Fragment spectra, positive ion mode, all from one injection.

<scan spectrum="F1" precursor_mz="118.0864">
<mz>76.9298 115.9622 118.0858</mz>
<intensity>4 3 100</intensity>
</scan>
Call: Ion formula probably C5H12NO2+. A better scan would help confirm this. Eluted at 10.7 min.

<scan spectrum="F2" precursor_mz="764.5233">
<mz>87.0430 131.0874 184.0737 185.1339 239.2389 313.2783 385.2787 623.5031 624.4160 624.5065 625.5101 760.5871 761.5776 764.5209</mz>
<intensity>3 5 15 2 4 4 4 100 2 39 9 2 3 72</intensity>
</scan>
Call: Ion formula C43H75NO8P+; adduct and structure open. Eluted at 10.8 min.

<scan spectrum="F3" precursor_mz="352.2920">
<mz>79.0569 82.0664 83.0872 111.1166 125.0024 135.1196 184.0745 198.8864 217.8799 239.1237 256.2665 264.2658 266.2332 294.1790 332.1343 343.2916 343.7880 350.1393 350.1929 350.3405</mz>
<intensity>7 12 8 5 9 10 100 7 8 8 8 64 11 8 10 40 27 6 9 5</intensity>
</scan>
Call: Not annotated. Eluted at 10.9 min.

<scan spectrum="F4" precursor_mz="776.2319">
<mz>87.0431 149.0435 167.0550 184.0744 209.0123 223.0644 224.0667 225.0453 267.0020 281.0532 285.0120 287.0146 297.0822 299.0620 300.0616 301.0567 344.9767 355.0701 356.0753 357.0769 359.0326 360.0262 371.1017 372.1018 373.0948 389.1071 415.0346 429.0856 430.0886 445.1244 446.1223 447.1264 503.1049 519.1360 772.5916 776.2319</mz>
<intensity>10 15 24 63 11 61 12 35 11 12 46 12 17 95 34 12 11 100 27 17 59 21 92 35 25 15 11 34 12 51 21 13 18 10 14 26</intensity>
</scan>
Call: Unassigned. Eluted at 10.9 min.

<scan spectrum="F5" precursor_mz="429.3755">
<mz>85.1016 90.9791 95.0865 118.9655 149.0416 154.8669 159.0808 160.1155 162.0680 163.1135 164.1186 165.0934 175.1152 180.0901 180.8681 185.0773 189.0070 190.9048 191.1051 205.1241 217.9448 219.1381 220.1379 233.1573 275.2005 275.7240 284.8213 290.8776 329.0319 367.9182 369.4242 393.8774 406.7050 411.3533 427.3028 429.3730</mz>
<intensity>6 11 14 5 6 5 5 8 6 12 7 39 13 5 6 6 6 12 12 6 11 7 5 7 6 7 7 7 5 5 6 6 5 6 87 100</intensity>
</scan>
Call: Ion formula C29H49O2+; adduct and structure open. A better scan would help confirm this. Much of the strong signal is not assigned to this ion. Eluted at 11.1 min.

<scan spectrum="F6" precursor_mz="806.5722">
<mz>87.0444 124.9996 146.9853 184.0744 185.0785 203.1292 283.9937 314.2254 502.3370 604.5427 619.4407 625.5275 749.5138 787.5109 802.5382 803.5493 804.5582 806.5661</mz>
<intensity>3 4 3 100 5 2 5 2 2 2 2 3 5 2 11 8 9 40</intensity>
<ann>"" "C2H6O4P+" "" "C5H15NO4P+" "" "" "" "" "" "" "" "" "C43H74O8P+ (C3H7N lost)" "" "" "" "" "C46H81NO8P+ (precursor)"</ann>
</scan>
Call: Ion C46H81NO8P+, likely [M+H]+ of C46H80NO8P; structure open. Likely class: Glycerophospholipids. Estimated probability 0.96. Eluted at 11.2 min.

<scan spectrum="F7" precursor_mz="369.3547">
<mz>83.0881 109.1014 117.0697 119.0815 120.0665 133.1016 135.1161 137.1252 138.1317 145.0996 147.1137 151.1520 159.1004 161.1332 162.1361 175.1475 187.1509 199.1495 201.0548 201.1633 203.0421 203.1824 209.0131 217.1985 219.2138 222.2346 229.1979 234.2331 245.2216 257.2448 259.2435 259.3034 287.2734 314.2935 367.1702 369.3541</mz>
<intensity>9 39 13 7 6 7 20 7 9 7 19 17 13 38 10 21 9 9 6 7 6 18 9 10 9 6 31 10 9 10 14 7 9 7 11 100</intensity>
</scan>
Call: Ion formula C27H45+; adduct and structure open. A better scan would help confirm this. Eluted at 11.3 min.

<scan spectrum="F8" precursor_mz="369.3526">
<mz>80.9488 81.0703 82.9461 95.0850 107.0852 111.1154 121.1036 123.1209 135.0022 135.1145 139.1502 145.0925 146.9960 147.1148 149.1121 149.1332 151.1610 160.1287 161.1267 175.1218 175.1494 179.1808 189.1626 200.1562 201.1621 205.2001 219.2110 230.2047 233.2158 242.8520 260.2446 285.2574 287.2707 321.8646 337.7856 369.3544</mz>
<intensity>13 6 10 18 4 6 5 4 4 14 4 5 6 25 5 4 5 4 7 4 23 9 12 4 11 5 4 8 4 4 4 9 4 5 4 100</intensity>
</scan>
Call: Ion formula probably C27H45+. Eluted at 11.4 min.

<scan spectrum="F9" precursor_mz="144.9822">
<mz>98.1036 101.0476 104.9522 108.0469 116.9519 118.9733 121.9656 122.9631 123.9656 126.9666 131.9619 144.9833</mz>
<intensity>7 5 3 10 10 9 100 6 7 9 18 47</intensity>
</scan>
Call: Reads as inorganic or metal-containing ion. Estimated probability 0.80. Eluted at 11.4 min.

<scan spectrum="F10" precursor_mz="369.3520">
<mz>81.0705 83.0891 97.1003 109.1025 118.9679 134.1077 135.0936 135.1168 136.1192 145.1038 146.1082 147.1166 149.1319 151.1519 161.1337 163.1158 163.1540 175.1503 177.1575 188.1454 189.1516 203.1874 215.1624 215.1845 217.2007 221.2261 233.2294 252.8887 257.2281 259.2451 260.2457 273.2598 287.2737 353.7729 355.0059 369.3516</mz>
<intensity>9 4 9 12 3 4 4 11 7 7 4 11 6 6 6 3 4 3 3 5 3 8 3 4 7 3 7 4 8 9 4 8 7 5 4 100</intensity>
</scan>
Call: Ion formula C27H45+; adduct and structure open. Eluted at 11.4 min.

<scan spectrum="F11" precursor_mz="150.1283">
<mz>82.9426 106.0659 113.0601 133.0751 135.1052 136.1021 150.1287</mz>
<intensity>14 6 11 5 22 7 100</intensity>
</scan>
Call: Ion formula C10H16N+; adduct and structure open. Eluted at 11.5 min.

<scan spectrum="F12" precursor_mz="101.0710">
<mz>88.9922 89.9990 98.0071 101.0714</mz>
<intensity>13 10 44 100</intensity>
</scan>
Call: Ion formula probably C4H9N2O+. Eluted at 11.7 min.

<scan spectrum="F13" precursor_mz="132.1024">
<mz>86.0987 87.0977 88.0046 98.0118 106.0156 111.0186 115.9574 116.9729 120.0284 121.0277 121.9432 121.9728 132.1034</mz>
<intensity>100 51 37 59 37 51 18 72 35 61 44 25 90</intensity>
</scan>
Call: Ion formula C6H14NO2+; adduct and structure open. Much of the strong signal is not assigned to this ion. Eluted at 11.7 min.

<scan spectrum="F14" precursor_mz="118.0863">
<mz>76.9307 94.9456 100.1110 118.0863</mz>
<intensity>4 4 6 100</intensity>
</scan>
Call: Ion formula C5H12NO2+; adduct and structure open. Eluted at 11.8 min.

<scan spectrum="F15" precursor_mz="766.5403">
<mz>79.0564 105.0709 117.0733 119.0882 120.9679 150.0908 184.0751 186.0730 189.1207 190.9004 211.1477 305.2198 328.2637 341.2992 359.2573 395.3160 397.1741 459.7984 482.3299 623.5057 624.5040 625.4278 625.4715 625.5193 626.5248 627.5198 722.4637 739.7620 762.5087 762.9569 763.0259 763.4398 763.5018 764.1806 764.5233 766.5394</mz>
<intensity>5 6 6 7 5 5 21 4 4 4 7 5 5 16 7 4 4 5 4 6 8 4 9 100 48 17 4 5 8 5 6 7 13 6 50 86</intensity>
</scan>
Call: Ion formula C43H77NO8P+; adduct and structure open. Eluted at 11.8 min.

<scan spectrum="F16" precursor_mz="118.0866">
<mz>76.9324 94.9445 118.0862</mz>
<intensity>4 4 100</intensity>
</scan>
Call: Ion formula probably C5H12NO2+. Eluted at 11.9 min.

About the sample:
Organism or sample type: Mus musculus
Instrument: Bruker impact HD (Q-TOF)
Material: serum
Time: embryonic day 17.5
Dataset: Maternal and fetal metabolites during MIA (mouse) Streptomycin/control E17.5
Keywords: microbiome, fetomaternal, pregnancy, antibiotics
